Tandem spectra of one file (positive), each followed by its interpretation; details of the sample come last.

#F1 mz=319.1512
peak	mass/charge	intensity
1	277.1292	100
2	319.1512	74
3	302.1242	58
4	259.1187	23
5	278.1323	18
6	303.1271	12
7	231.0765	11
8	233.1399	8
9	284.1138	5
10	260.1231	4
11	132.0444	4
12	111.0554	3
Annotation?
Ion formula probably C14H19N6O3+. Confidence 0.77. tR 102 s.
Peaks: 319.1512 = precursor; 302.1242 = C14H16N5O3+ loss of NH3; 284.1138 = C14H14N5O2+ loss of H2O + NH3; 277.1292 = C13H17N4O3+ loss of CH2N2; 259.1187 = C13H15N4O2+ loss of CH4N2O; 233.1399 = C12H17N4O+ loss of C2H2N2O2; 231.0765 = C12H11N2O3+ loss of C2H8N4

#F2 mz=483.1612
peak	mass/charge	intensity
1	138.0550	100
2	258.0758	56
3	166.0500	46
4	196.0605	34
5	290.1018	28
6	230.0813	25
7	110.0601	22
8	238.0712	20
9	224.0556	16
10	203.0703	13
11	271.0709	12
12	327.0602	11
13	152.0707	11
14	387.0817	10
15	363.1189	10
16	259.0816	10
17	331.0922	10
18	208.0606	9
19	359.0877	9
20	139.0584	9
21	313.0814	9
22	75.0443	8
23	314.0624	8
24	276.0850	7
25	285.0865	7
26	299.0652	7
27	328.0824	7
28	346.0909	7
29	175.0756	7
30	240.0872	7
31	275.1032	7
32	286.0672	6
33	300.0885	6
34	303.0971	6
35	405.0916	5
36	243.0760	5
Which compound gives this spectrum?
Ion formula probably C21H27N2O11+. Confidence 0.62. tR 102 s.
Peaks: 405.0916 = C18H17N2O9+ loss of C3H10O2; 387.0817 = C18H15N2O8+ loss of C3H12O3; 363.1189 = C17H19N2O7+; 346.0909 = C17H16NO7+; 331.0922 = C16H15N2O6+; 327.0602 = C13H13NO9+•; 303.0971 = C15H15N2O5+; 290.1018 = C15H16NO5+; 285.0865 = C15H13N2O4+; 275.1032 = C14H15N2O4+; 271.0709 = C14H11N2O4+; 258.0758 = C14H12NO4+; 243.0760 = C13H11N2O3+; 240.0872 = C11H14NO5+; 238.0712 = C11H12NO5+; 230.0813 = C13H12NO3+; 224.0556 = C10H10NO5+; 208.0606 = C10H10NO4+; 203.0703 = C12H11O3+; 196.0605 = C9H10NO4+; 175.0756 = C11H11O2+; 166.0500 = C8H8NO3+; 152.0707 = C8H10NO2+; 138.0550 = C7H8NO2+; 110.0601 = C6H8NO+; 75.0443 = C3H7O2+

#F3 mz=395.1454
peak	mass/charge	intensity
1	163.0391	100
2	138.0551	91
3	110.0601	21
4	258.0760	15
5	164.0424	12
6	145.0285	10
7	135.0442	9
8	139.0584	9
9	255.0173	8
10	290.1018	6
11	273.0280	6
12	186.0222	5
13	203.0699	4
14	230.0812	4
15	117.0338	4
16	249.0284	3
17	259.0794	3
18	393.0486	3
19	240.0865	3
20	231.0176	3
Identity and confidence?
Fragments with one fitting formula: 138.0551 C7H8NO2+, 110.0601 C6H8NO+. tR 103 s.

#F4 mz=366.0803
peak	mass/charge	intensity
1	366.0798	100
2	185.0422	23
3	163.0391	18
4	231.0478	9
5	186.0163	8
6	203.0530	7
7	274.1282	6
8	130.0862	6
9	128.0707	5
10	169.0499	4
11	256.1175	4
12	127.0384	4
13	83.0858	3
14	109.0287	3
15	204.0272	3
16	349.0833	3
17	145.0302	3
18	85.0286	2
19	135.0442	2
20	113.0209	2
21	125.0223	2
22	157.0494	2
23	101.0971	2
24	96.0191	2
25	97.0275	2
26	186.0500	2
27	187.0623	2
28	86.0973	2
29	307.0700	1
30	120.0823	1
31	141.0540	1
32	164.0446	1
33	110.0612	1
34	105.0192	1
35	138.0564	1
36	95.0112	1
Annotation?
Ion C14H17NNaO9+, likely [M+Na]+ of C14H17NO9; structure open. A better scan would help confirm this. Confidence 0.84. tR 103 s.
Peaks: 366.0798 = precursor; 231.0478 = C7H12NaO7+; 204.0272 = C8H7NNaO4+; 203.0530 = C6H12NaO6+; 186.0163 = C8H5NNaO3+; 185.0422 = C6H10NaO5+; 169.0499 = C8H9O4+; 163.0391 = C9H7O3+; 157.0494 = C7H9O4+; 141.0540 = C7H9O3+; 135.0442 = C8H7O2+; 130.0862 = C6H12NO2+; 128.0707 = C6H10NO2+; 127.0384 = C6H7O3+; 113.0209 = C3H6NaO3+; 109.0287 = C6H5O2+; 105.0192 = C3H5O4+; 101.0971 = C6H13O+; 97.0275 = C5H5O2+; 95.0112 = C3H4NaO2+; 86.0973 = C5H12N+; 85.0286 = C4H5O2+; 83.0858 = C6H11+

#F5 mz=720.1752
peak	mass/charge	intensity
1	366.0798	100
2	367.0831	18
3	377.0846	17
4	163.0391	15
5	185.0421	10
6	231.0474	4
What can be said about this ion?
Candidate ion formulas, none certain: C30H35NNaO18+ 0.44. tR 103 s.

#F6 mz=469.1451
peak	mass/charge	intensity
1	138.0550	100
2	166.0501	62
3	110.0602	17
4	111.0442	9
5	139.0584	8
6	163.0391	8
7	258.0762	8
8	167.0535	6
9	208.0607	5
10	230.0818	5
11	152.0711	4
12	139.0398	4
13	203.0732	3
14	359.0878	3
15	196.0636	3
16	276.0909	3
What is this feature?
Reads as metal adduct ion. Confidence 0.52. tR 103 s.

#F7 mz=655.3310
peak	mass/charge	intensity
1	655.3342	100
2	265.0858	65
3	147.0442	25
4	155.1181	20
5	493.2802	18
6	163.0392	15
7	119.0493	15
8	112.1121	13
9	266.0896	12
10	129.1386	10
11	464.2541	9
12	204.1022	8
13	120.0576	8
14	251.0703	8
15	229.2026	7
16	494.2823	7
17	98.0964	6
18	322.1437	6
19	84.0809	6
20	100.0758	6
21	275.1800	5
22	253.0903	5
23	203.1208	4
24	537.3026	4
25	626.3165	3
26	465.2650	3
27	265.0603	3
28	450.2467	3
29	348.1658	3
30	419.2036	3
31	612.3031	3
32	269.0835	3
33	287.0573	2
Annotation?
Ion C34H47N4O9+, likely [M+H]+ of C34H46N4O9; structure open. Confidence 0.77. tR 104 s.
Peaks: 655.3342 = precursor; 465.2650 = C29H37O5+; 464.2541 = C27H34N3O4+; 450.2467 = C19H36N3O9+; 419.2036 = C18H31N2O9+; 348.1658 = C15H26NO8+; 322.1437 = C20H20NO3+; 275.1800 = C21H23+; 265.0858 = C17H13O3+; 265.0603 = C15H9N2O3+; 251.0703 = C16H11O3+; 229.2026 = C11H25N4O+; 204.1022 = C12H14NO2+; 163.0392 = C9H7O3+; 155.1181 = C8H15N2O+; 147.0442 = C9H7O2+; 129.1386 = C7H17N2+; 120.0576 = C8H8O+•; 119.0493 = C8H7O+; 112.1121 = C7H14N+; 100.0758 = C5H10NO+; 98.0964 = C6H12N+; 84.0809 = C5H10N+

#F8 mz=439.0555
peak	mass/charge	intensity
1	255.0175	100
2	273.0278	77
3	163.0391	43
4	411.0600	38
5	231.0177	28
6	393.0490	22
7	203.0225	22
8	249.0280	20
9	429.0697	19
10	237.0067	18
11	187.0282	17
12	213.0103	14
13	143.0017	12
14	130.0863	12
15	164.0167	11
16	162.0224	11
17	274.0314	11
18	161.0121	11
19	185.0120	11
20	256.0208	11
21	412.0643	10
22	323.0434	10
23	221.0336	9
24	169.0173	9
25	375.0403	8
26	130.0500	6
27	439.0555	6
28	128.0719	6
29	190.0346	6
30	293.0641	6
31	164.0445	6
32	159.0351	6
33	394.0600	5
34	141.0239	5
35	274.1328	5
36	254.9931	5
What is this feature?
Reads as metal adduct ion. Confidence 0.85. tR 105 s.

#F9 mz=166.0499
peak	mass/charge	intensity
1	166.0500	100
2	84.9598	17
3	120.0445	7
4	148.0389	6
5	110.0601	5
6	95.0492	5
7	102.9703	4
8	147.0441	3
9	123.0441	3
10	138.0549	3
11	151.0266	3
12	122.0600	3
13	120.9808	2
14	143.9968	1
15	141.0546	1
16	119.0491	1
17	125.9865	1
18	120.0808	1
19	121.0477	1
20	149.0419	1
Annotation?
Ion formula probably C8H8NO3+. May be an in-source fragment. Confidence 0.81. tR 106 s.
Peaks: 166.0500 = precursor; 151.0266 = C7H5NO3+•; 148.0389 = C8H6NO2+ loss of H2O; 138.0549 = C7H8NO2+ loss of CO; 123.0441 = C7H7O2+ loss of HNCO; 122.0600 = C7H8NO+ loss of CO2; 120.0445 = C7H6NO+ loss of CH2O2; 110.0601 = C6H8NO+ loss of C2O2; 95.0492 = C6H7O+ loss of C2HNO2

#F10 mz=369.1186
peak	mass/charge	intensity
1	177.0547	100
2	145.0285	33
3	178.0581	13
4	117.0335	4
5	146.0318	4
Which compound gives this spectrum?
Candidate ion formulas, none certain: C18H17N4O5+ 0.12. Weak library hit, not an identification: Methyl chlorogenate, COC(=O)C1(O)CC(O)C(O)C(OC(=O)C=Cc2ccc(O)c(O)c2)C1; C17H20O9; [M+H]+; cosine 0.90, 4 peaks. tR 107 s.

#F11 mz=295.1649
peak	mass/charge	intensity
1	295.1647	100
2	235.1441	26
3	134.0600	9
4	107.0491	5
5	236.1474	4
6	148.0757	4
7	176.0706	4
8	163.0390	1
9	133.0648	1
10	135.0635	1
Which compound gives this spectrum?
Tentatively H-Tyr-Leu-OH, CC(C)CC(NC(=O)C(N)Cc1ccc(O)cc1)C(=O)O or a related isomer (C15H22N2O4, [M+H]+). A better scan would help confirm this. Confidence 0.60. tR 108 s.
Peaks: 295.1647 = precursor; 235.1441 = C13H19N2O2+ loss of C2H4O2; 176.0706 = C10H10NO2+; 163.0390 = C9H7O3+; 148.0757 = C9H10NO+; 134.0600 = C8H8NO+; 133.0648 = C9H9O+; 107.0491 = C7H7O+
Structure candidates for C15H22N2O4 [M+H]+, most likely first: H-Tyr-Leu-OH, CC(C)CC(NC(=O)C(N)Cc1ccc(O)cc1)C(=O)O (0.05); H-Tyr-Ile-OH, CCC(C)C(NC(=O)C(N)Cc1ccc(O)cc1)C(=O)O (0.05); CCCCC(NC(=O)C(N)Cc1ccc(O)cc1)C(=O)O (0.03); other (0.87)

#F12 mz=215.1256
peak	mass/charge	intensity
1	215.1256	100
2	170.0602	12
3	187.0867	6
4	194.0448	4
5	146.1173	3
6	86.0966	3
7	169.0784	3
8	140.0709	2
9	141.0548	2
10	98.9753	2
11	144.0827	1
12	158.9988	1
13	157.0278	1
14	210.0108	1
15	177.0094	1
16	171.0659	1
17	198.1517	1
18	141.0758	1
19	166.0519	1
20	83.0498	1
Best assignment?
Fragments with one fitting formula: 141.0548 C7H9O3+, 140.0709 C7H10NO2+, 86.0966 C5H12N+. tR 108 s.

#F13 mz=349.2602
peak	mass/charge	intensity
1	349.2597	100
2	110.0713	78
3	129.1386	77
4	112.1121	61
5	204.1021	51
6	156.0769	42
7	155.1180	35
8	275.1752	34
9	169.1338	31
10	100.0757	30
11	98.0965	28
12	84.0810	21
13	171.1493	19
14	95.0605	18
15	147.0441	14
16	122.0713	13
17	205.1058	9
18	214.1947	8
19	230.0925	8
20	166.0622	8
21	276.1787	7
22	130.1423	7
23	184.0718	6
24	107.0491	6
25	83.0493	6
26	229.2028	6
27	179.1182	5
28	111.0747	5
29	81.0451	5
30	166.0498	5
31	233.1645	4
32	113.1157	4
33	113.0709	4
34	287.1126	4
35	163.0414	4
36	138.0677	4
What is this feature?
Ion formula probably C19H33N4O2+. May be an in-source fragment. Confidence 0.59. tR 108 s.
Peaks: 349.2597 = precursor; 275.1752 = C16H23N2O2+ loss of C3H10N2; 233.1645 = C14H21N2O+; 229.2028 = C11H25N4O+; 204.1021 = C12H14NO2+; 179.1182 = C10H15N2O+; 171.1493 = C9H19N2O+; 169.1338 = C9H17N2O+; 166.0622 = C7H8N3O2+; 156.0769 = C6H10N3O2+; 155.1180 = C8H15N2O+; 147.0441 = C9H7O2+; 129.1386 = C7H17N2+; 122.0713 = C6H8N3+; 113.0709 = C5H9N2O+; 112.1121 = C7H14N+; 110.0713 = C5H8N3+; 107.0491 = C7H7O+; 100.0757 = C5H10NO+; 98.0965 = C6H12N+; 95.0605 = C5H7N2+; 84.0810 = C5H10N+; 83.0493 = C5H7O+; 81.0451 = C4H5N2+

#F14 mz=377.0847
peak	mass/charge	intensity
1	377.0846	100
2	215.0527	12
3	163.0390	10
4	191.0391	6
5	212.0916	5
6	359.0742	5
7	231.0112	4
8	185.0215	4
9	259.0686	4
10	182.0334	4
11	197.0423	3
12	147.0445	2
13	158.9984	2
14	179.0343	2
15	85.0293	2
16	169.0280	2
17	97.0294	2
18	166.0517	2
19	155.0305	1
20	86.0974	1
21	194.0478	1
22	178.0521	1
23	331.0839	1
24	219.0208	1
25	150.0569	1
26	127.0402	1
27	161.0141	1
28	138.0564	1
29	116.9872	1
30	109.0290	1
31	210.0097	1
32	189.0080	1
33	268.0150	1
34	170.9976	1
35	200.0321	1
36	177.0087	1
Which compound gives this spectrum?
Precursor loses H2O to 359.0742. Fragments with one fitting formula: 109.0290 C6H5O2+. tR 109 s.

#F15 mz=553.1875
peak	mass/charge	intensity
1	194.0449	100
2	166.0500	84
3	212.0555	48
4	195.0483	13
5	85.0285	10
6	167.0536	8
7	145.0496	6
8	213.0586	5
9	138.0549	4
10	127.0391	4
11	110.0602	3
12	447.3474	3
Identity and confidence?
Tentatively DIBOA dihexose, COc1ccc2c(c1)OC(OC1OC(CO)C(O)C(OC3OC(CO)C(O)C(O)C3O)C1O)C(=O)N2O or a related isomer (C21H29NO15, [M+NH4]+). Confidence 0.53. tR 109 s.
Peaks: 212.0555 = C9H10NO5+; 194.0449 = C9H8NO4+; 166.0500 = C8H8NO3+; 145.0496 = C6H9O4+; 138.0549 = C7H8NO2+; 85.0285 = C4H5O2+
Structure candidates for C21H29NO15 [M+NH4]+, most likely first: DIBOA dihexose, COc1ccc2c(c1)OC(OC1OC(CO)C(O)C(OC3OC(CO)C(O)C(O)C3O)C1O)C(=O)N2O (0.26); COc1ccc2c(c1)OC(OC1OC(CO)C(O)C(O)C1O)C(=O)N2OC1OC(CO)C(O)C(O)C1O (0.13); COc1ccc2c(c1)OC(OC1OC(COC3OC(CO)C(O)C(O)C3O)C(O)C(O)C1O)C(=O)N2O (in silico) (0.05); COc1ccc2c(c1)OC(OC1OC(CO)C(OC3OC(CO)C(O)C(O)C3O)C(O)C1O)C(=O)N2O (in silico) (0.03); DIMBOA + O-Hex-Hex, COc1ccc2c(c1)OC(OC1OC(CO)C(O)C(O)C1OC1OC(CO)C(O)C(O)C1O)C(=O)N2O (in silico) (0.03); other (0.50)

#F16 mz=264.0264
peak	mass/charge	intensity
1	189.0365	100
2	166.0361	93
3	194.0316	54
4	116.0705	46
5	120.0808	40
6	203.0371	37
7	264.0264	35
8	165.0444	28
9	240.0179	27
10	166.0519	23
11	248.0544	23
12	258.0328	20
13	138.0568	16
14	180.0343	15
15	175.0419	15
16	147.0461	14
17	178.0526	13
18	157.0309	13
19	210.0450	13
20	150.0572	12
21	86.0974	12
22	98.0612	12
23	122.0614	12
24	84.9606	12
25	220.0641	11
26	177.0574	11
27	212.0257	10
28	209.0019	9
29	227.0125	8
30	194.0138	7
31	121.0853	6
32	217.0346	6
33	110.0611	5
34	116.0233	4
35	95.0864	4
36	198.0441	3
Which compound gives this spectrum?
Ion formula probably C10H11KNO5+. This ion alone may not settle the call. Some main peaks are unassigned, so the spectrum may be mixed. tR 112 s.

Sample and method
Organism: Zea mays
Acquired on: Q-Exactive
Preparation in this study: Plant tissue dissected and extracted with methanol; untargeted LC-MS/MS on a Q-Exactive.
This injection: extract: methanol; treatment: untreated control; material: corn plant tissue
Dataset: Corn-Bacillus Interaction V
